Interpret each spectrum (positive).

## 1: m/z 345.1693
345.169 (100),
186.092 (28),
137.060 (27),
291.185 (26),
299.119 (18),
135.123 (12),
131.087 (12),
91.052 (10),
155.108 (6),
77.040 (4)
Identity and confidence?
Fragments with one fitting formula: 131.087 C10H11+. Tentative formulas, best first: C20H26ClN2O+, score 0.09. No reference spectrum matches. Observed at 19.9 min.

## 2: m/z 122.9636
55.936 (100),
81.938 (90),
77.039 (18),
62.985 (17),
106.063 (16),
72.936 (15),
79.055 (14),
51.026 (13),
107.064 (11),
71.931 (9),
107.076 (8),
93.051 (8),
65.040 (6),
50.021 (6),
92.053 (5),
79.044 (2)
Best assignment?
Reads as inorganic or metal-containing ion. (p = 0.80). Observed at 20.1 min.

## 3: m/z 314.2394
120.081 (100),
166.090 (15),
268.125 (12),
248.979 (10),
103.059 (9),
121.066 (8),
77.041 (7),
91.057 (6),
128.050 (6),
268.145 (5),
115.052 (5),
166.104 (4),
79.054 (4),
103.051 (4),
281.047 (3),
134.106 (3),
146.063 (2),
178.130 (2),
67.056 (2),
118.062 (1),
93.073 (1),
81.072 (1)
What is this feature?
No confident formula. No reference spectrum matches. Observed at 20.0 min.

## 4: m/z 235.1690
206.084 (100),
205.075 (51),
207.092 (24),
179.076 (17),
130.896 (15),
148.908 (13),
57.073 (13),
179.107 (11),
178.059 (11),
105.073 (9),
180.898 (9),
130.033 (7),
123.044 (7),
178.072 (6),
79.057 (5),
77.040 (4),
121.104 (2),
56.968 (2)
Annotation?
Best ion formula, uncertain: C15H23O2+. This spectrum alone may not be enough to confirm it. Some main peaks are unassigned, so the spectrum may be mixed. Observed at 19.9 min.

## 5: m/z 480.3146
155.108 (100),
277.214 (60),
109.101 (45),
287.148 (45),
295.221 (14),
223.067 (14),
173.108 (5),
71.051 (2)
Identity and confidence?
C23H46NO9+; most likely C23H42O9 as [M+NH4]+. No structure assigned. (p = 0.88). Observed at 20.0 min.
Fragment ions: m/z 109.101 C8H13+ | m/z 155.108 C9H15O2+

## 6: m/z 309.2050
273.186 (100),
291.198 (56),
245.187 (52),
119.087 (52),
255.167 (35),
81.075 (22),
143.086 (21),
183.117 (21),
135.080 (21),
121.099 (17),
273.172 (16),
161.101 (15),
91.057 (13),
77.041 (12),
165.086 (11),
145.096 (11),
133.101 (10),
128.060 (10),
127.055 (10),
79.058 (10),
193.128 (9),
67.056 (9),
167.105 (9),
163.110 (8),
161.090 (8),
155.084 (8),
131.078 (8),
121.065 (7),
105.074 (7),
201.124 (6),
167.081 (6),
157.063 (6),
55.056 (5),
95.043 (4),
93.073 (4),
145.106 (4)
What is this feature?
C18H29O4+; most likely C18H28O4 as [M+H]+. No structure assigned. Some main peaks are unassigned, so the spectrum may be mixed. Observed at 20.1 min.

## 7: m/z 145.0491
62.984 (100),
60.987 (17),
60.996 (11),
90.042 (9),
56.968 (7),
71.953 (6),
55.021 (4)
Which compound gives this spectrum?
The ion is C6H9O4+. Some main peaks are unassigned, so the spectrum may be mixed. Observed at 20.0 min.

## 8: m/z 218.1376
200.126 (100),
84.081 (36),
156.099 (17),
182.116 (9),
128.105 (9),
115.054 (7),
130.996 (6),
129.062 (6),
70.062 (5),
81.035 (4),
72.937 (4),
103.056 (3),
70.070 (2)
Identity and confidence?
Best ion formula, uncertain: C10H20NO4+. Another ion of the same compound would help confirm this. Observed at 19.9 min.

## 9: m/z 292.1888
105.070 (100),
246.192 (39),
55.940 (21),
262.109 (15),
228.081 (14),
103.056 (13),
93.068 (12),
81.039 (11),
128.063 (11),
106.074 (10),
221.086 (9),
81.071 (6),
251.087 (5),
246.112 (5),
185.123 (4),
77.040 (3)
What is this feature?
Best ion formula, uncertain: C17H26NO3+. Observed at 19.9 min.

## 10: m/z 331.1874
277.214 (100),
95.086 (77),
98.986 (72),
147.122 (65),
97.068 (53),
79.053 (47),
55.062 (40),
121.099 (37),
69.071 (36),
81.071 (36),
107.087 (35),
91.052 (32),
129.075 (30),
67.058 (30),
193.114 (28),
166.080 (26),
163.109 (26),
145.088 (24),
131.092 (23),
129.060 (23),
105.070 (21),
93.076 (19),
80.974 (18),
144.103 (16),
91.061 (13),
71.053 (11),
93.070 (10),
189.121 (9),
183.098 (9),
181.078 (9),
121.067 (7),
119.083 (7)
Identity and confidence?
Fragments with one fitting formula: 144.103 C7H14NO2+, 105.070 C8H9+, 95.086 C7H11+, 93.070 C7H9+, 81.071 C6H9+, 69.071 C5H9+. No confident formula. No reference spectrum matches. Observed at 20.1 min.

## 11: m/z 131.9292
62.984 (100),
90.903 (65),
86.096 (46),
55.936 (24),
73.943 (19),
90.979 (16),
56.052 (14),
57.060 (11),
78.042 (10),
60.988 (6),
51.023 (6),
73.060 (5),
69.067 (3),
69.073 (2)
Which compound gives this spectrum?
Reads as inorganic or metal-containing ion. (p = 0.80). Observed at 19.9 min.

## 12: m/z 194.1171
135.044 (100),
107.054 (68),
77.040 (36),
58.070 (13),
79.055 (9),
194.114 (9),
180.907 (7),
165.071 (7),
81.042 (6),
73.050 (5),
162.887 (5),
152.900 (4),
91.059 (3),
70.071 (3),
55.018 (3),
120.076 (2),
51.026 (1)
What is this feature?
Best ion formula, uncertain: C11H16NO2+. This spectrum alone may not be enough to confirm it. Observed at 19.9 min.

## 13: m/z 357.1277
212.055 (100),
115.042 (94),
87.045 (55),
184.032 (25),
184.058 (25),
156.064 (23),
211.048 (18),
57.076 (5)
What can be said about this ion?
C18H18N3O5+; most likely C18H17N3O5 as [M+H]+. No structure assigned. The selected precursor is its M+1 isotope peak. (p = 0.84). Observed at 19.9 min.

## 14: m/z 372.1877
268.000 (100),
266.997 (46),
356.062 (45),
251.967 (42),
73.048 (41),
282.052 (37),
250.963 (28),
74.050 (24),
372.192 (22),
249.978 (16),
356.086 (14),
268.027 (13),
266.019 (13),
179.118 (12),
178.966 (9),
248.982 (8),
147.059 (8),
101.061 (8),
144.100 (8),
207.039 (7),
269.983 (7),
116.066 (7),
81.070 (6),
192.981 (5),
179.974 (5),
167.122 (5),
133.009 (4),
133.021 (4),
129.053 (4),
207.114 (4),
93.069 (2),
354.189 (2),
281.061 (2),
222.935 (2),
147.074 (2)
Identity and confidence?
Fragments with one fitting formula: 101.061 C5H9O2+, 81.070 C6H9+. No confident formula. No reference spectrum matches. Observed at 19.9 min.

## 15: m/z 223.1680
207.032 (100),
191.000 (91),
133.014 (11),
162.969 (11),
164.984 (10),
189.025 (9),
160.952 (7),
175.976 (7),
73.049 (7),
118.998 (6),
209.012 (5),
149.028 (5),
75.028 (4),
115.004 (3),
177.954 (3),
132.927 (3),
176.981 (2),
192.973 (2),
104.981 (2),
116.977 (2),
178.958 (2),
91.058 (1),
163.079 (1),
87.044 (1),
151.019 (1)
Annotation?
Best ion formula, uncertain: C14H23O2+. This spectrum alone may not be enough to confirm it. Some main peaks are unassigned, so the spectrum may be mixed. Observed at 19.9 min.

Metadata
Source given for the study: vinegar
Instrument: Agilent 5977B,  TripleTOF5600
Material: commercial vinegar
Dataset: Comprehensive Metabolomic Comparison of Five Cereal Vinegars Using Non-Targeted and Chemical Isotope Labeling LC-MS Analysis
